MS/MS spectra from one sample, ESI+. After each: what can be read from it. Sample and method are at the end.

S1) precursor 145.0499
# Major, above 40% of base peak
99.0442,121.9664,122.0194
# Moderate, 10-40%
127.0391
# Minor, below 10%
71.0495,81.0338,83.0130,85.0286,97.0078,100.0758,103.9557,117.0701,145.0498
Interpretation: The ion is C6H9O4+. Some main peaks are unassigned, so the spectrum may be mixed. Retention time: 8.6 min.

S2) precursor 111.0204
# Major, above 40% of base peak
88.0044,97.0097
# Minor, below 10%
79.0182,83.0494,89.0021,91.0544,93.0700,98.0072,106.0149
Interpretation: No confident match or formula. Retention time: 8.6 min.

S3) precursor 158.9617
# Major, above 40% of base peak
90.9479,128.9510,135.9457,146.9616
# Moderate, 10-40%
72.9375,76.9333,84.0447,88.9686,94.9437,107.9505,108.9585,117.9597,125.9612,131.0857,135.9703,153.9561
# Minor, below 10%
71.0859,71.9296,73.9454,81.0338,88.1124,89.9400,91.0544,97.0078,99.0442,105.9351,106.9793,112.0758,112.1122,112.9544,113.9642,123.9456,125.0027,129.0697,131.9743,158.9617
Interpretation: Likely inorganic or metal-containing ion. Retention time: 8.2 min.

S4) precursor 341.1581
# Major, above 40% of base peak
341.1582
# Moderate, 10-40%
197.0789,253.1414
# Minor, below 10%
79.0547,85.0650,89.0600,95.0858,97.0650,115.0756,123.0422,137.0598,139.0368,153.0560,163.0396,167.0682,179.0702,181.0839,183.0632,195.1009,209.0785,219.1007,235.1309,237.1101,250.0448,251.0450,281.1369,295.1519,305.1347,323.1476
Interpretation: Tentative composition C15H26NaO7+. Retention time: 8.6 min.
Annotated peaks: 341.1582: C15H26NaO7+ precursor | 323.1476: C15H24NaO6+ (H2O lost) | 295.1519: C14H24NaO5+ (CH2O2 lost) | 253.1414: C12H22NaO4+ (C3H4O3 lost) | 235.1309: C12H20NaO3+ | 209.0785: C9H14NaO4+ | 197.0789: C8H14NaO4+ | 183.0632: C7H12NaO4+ | 163.0396: C9H7O3+ | 139.0368: C5H8NaO3+ | 137.0598: C8H9O2+ | 123.0422: C5H8NaO2+ | 97.0650: C6H9O+

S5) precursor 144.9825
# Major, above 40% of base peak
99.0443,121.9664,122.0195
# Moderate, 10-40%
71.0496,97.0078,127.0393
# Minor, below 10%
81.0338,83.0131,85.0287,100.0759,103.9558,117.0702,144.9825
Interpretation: Unassigned. Retention time: 8.3 min.

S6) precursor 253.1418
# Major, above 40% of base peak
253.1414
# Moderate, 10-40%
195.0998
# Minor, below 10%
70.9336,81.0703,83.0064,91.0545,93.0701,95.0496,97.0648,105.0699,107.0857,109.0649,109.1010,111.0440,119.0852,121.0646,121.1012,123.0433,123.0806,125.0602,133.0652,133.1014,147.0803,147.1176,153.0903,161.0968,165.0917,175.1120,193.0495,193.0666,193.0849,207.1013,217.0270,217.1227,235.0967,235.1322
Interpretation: Tentative composition C12H22NaO4+. Retention time: 8.4 min.
Annotated peaks: 253.1414: C12H22NaO4+ precursor | 195.0998: C9H16NaO3+ (C3H6O lost) | 193.0849: C9H14NaO3+ (C3H8O lost) | 175.1120: C12H15O+ (H7NaO3 lost) | 165.0917: C10H13O2+ (C2H9NaO2 lost) | 161.0968: C11H13O+ (CH9NaO3 lost) | 153.0903: C9H13O2+ | 147.1176: C11H15+ | 147.0803: C10H11O+ | 133.1014: C10H13+ | 133.0652: C9H9O+ | 125.0602: C7H9O2+ | 123.0806: C8H11O+ | 123.0433: C7H7O2+ | 121.1012: C9H13+ | 121.0646: C8H9O+ | 119.0852: C9H11+ | 111.0440: C6H7O2+ | 109.1010: C8H13+ | 109.0649: C7H9O+ | 107.0857: C8H11+ | 105.0699: C8H9+ | 97.0648: C6H9O+ | 95.0496: C6H7O+ | 93.0701: C7H9+ | 91.0545: C7H7+ | 81.0703: C6H9+

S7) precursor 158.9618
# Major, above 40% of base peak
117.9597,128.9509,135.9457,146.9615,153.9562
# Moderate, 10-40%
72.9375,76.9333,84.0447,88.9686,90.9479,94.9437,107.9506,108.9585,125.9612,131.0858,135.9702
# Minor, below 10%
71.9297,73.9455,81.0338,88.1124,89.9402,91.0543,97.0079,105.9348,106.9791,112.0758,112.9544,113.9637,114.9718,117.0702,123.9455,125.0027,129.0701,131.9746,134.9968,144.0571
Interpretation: Likely inorganic or metal-containing ion. Retention time: 8.4 min.

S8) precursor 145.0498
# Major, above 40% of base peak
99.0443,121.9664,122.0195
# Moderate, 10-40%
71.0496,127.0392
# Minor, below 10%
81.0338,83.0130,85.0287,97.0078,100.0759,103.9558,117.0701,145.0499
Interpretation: The ion is C6H9O4+. Some main peaks are unassigned, so the spectrum may be mixed. Retention time: 8.4 min.

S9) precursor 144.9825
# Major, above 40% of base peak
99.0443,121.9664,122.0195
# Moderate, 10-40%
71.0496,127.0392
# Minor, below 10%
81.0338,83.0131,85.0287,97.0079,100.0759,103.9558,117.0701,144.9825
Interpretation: Likely inorganic or metal-containing ion. This scan alone may not settle the call. Retention time: 8.5 min.

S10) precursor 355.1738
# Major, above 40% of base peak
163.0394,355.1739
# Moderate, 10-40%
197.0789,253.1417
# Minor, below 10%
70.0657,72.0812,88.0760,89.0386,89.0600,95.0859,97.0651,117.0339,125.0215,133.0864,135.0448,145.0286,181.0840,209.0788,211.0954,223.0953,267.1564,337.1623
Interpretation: C16H28NaO7+; most likely C16H28O7 as [M+Na]+. No structure assigned. This scan alone may not settle the call. Retention time: 8.4 min.
Annotated peaks: 355.1739: C16H28NaO7+ precursor | 267.1564: C13H24NaO4+ (C3H4O3 lost) | 253.1417: C12H22NaO4+ | 211.0954: C9H16NaO4+ | 197.0789: C8H14NaO4+ | 163.0394: C9H7O3+ | 145.0286: C9H5O2+ | 135.0448: C8H7O2+ | 89.0600: C4H9O2+

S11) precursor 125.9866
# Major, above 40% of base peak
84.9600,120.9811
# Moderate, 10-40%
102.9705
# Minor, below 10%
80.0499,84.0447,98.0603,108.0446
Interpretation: Likely calcium adduct ion: CaC3H4NO2+. Retention time: 8.3 min.

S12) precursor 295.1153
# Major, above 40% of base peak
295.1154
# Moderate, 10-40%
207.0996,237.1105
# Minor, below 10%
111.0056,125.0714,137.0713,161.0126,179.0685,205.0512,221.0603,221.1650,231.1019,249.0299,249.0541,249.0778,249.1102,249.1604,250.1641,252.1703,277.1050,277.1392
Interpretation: Tentative composition C13H20NaO6+. This scan alone may not settle the call. Retention time: 8.4 min.
Annotated peaks: 295.1154: C13H20NaO6+ precursor | 277.1050: C13H18NaO5+ (H2O lost) | 249.1102: C12H18NaO4+ (CH2O2 lost) | 237.1105: C11H18NaO4+ (C2H2O2 lost) | 207.0996: C10H16NaO3+ (C3H4O3 lost) | 179.0685: C8H12NaO3+ | 111.0056: C3H4NaO3+

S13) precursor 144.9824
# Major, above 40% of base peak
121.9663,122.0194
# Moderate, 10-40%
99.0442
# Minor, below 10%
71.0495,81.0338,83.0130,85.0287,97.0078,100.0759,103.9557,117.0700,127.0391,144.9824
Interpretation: Likely inorganic or metal-containing ion. This scan alone may not settle the call. Retention time: 8.6 min.

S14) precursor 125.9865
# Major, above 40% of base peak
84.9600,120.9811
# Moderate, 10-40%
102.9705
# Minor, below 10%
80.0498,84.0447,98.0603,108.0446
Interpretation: Likely calcium adduct ion: CaC3H4NO2+. Retention time: 8.4 min.

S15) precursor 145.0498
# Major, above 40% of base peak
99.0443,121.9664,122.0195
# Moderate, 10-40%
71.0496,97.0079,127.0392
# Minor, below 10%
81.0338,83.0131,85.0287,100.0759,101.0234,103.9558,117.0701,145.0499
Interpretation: The ion is C6H9O4+. Some main peaks are unassigned, so the spectrum may be mixed. Retention time: 8.2 min.

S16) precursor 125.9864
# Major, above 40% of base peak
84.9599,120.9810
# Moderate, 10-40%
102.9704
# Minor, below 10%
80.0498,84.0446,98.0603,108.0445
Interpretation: Likely calcium adduct ion: CaC3H4NO2+. Retention time: 8.6 min.

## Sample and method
MS platform: Q Exactive
Sample: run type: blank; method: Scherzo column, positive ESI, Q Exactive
Dataset: Tomato Endophyte Positive Mode
Repository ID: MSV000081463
